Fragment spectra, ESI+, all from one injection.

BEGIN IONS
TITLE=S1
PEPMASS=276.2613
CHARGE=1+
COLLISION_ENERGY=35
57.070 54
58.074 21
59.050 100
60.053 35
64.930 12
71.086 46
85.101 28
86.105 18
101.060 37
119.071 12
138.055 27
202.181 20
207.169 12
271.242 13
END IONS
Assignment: C16H35O3+; most likely C16H34O3 as [M+H]+. No structure assigned. The selected precursor is its M+1 isotope peak. (p = 0.89). Elutes at 214 s.

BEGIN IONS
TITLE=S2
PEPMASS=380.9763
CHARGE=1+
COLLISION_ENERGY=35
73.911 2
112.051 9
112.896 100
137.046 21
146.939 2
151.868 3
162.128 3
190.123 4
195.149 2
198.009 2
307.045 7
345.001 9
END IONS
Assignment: Reads as inorganic or metal-containing ion. This scan alone may not settle the call. (p = 0.78). Elutes at 220 s.

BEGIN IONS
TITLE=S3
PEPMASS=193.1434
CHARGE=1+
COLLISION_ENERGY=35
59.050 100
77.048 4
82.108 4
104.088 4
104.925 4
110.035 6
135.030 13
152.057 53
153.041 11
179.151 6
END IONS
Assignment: C9H21O4+; most likely C9H20O4 as [M+H]+. No structure assigned. (p = 0.83). Elutes at 220 s.
Chance of each structure for C9H20O4 [M+H]+: 2-[2-(2-hydroxypropoxy)propoxy]propan-1-ol, CC(O)COC(C)COC(C)CO 9%; 1-[2-(2-hydroxypropoxy)propoxy]propan-2-ol, CC(O)COCC(C)OCC(C)O 4%; other 87%
Peaks: 59.050: C3H7O+

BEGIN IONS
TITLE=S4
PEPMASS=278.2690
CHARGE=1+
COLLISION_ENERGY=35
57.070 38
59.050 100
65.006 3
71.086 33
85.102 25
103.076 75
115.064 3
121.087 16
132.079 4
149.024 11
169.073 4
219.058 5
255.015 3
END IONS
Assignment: Tentatively 1-[2-(2-methoxyethoxy)ethoxy]decane, CCCCCCCCCCOCCOCCOC or a related isomer (C15H32O3, [M+NH4]+). (p = 0.52). Elutes at 214 s.
Chance of each structure for C15H32O3 [M+NH4]+: 1-[2-(2-methoxyethoxy)ethoxy]decane, CCCCCCCCCCOCCOCCOC 52%; 2-(1-decoxypropan-2-yloxy)ethanol, CCCCCCCCCCOCC(C)OCCO 4%; other 44%
Peaks: 57.070: C4H9+; 59.050: C3H7O+; 71.086: C5H11+; 85.102: C6H13+; 103.076: C5H11O2+; 121.087: C5H13O3+

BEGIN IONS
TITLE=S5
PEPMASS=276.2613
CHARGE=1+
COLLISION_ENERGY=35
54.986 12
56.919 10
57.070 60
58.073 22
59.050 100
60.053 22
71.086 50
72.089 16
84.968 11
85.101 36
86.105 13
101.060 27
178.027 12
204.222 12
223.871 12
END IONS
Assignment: C16H35O3+; most likely C16H34O3 as [M+H]+. No structure assigned. The selected precursor is its M+1 isotope peak. (p = 0.91). Elutes at 220 s.

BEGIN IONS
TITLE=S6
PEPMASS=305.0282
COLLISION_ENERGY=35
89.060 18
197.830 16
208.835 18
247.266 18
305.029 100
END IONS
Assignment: Composition C10H10KN4O5+; not identified further. Another ion of the same compound would help confirm this. Elutes at 218 s.

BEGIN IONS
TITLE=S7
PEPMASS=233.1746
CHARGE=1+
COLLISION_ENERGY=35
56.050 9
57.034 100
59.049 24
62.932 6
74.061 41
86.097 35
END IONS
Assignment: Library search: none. No confident formula. Elutes at 217 s.

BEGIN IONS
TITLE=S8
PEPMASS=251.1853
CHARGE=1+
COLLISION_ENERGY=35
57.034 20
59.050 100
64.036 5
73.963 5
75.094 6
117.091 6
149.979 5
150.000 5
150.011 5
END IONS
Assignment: Tentatively Tetrapropylene glycol, CC(O)COC(C)COC(C)COC(C)CO (C12H26O5, [M+H]+). Class: Organooxygen compounds. (p = 0.51). Elutes at 221 s.
Chance of each structure for C12H26O5 [M+H]+: Tetrapropylene glycol, CC(O)COC(C)COC(C)COC(C)CO 51%; CC(O)COC(C)COCC(C)OCC(C)O 6%; 1-[2-[2-(2-hydroxypropoxy)propoxy]propoxy]propan-2-ol, CC(O)COCC(C)OCC(C)OCC(C)O 5%; CC(O)COCC(C)OC(C)COCC(C)O 5%; 3-[3-[3-(3-hydroxypropoxy)propoxy]propoxy]propan-1-ol, OCCCOCCCOCCCOCCCO 5%; other 28%
Peaks: 57.034: C3H5O+; 59.050: C3H7O+; 117.091: C6H13O2+

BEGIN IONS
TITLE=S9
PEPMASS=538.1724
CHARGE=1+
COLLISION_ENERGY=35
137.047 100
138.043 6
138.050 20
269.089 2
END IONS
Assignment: Composition C20H25N8O10+; not identified further. The selected precursor is its M+1 isotope peak. (p = 0.96). Elutes at 218 s.

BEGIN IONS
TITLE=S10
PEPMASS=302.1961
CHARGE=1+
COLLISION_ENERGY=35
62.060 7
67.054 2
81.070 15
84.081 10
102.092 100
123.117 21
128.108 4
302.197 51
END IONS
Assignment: Tentatively CC1(C)CC(OC(=O)CCC(=O)O)CC(C)(C)N1CCO (C15H27NO5, [M+H]+). (p = 0.64). Elutes at 220 s.
Chance of each structure for C15H27NO5 [M+H]+: CC1(C)CC(OC(=O)CCC(=O)O)CC(C)(C)N1CCO 64%; CC1(C)CC(O)CC(C)(C)N1CCOC(=O)CCC(=O)O 5%; CCON1C(C)(C)CC(OC(=O)CCC(=O)O)CC1(C)C 4%; CC(O)N1C(C)(C)CC(OC(=O)CCC(=O)O)CC1(C)C 3%; other 24%
Peaks: 62.060: C2H8NO+; 81.070: C6H9+; 84.081: C5H10N+; 102.092: C5H12NO+; 123.117: C9H15+; 302.197: C15H28NO5+ (precursor)

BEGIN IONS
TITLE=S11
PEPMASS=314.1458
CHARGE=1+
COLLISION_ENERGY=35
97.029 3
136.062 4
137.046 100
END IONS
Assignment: Ion formula probably C12H20N5O5+. This scan alone may not settle the call. (p = 0.87). Elutes at 215 s.
Peaks: 136.062: C5H6N5+; 137.046: C5H5N4O+

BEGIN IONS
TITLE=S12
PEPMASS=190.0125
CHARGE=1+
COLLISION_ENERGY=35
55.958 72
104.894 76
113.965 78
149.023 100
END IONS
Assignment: Composition C5H5KN5O+; not identified further. Another ion of the same compound would help confirm this. Much of the strong signal is not assigned to this ion. Elutes at 220 s.

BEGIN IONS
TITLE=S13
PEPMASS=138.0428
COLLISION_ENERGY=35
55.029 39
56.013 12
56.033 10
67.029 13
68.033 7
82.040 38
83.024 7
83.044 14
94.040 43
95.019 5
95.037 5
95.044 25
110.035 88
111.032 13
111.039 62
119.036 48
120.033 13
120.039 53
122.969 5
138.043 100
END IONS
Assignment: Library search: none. No confident formula. The spectrum may be mixed. Elutes at 218 s.

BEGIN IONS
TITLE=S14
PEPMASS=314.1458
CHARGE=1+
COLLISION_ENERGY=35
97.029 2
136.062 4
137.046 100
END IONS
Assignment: Ion formula probably C12H20N5O5+. This scan alone may not settle the call. (p = 0.87). Elutes at 220 s.
Peaks: 136.062: C5H6N5+; 137.046: C5H5N4O+

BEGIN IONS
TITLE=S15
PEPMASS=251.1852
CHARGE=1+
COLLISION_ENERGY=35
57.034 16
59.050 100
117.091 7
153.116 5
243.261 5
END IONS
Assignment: Tentatively Tetrapropylene glycol, CC(O)COC(C)COC(C)COC(C)CO (C12H26O5, [M+H]+). Class: Organooxygen compounds. (p = 0.53). Elutes at 215 s.
Chance of each structure for C12H26O5 [M+H]+: Tetrapropylene glycol, CC(O)COC(C)COC(C)COC(C)CO 53%; CC(O)COC(C)COCC(C)OCC(C)O 6%; 1-[2-[2-(2-hydroxypropoxy)propoxy]propoxy]propan-2-ol, CC(O)COCC(C)OCC(C)OCC(C)O 5%; CC(O)COCC(C)OC(C)COCC(C)O 5%; 3-[3-[3-(3-hydroxypropoxy)propoxy]propoxy]propan-1-ol, OCCCOCCCOCCCOCCCO 5%; other 26%
Peaks: 57.034: C3H5O+; 59.050: C3H7O+; 117.091: C6H13O2+

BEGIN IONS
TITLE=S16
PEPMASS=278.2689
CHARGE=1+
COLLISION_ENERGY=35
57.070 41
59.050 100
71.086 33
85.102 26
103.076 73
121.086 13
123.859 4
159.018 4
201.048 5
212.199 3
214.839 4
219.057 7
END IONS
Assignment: Tentatively 1-[2-(2-methoxyethoxy)ethoxy]decane, CCCCCCCCCCOCCOCCOC or a related isomer (C15H32O3, [M+NH4]+). (p = 0.52). Elutes at 220 s.
Chance of each structure for C15H32O3 [M+NH4]+: 1-[2-(2-methoxyethoxy)ethoxy]decane, CCCCCCCCCCOCCOCCOC 52%; 2-(1-decoxypropan-2-yloxy)ethanol, CCCCCCCCCCOCC(C)OCCO 4%; other 44%
Peaks: 57.070: C4H9+; 59.050: C3H7O+; 71.086: C5H11+; 85.102: C6H13+; 103.076: C5H11O2+; 121.086: C5H13O3+

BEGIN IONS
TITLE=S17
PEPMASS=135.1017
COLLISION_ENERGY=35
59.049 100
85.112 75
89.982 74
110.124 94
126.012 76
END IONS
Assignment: C6H15O3+; most likely C6H14O3 as [M+H]+. No structure assigned. Much of the strong signal is not assigned to this ion. Elutes at 212 s.

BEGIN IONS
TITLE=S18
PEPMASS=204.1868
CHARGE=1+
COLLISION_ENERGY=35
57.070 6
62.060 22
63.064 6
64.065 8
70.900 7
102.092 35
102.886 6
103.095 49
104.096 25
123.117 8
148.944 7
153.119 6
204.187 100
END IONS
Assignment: Composition C11H24NO2+; not identified further. The selected precursor is its M+2 isotope peak. Elutes at 217 s.

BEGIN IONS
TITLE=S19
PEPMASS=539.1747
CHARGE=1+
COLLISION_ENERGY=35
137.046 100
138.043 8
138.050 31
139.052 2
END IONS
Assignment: Ion formula probably C20H25N8O10+. The selected precursor is its M+2 isotope peak. (p = 0.61). Elutes at 219 s.

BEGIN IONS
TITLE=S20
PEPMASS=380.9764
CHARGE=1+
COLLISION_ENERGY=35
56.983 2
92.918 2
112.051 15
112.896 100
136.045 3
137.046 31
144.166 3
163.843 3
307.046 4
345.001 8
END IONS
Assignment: Reads as inorganic or metal-containing ion. This scan alone may not settle the call. (p = 0.78). Elutes at 214 s.

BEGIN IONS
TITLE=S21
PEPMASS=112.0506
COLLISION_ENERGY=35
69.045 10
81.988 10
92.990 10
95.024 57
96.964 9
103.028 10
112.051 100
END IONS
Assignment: Tentatively Cytosine, N=c1ccnc(O)[nH]1 (C4H5N3O, [M+H]+). (p = 0.61). Elutes at 211 s.
Chance of each structure for C4H5N3O [M+H]+: Cytosine, N=c1ccnc(O)[nH]1 61%; other 39%
Peaks: 69.045: C3H5N2+; 95.024: C4H3N2O+; 112.051: C4H6N3O+ (precursor)

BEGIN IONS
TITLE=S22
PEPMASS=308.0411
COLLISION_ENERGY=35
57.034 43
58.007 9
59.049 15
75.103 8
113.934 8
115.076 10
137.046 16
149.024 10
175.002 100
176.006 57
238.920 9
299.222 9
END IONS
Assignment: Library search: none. No confident formula. The spectrum may be mixed. Elutes at 219 s.

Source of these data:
Source: Vibrio cholerae
Mass spectrometer: Thermo Fusion Orbitrap
Material: bacterial cells
Method: hilic pos
Strain: N16961 background
Sample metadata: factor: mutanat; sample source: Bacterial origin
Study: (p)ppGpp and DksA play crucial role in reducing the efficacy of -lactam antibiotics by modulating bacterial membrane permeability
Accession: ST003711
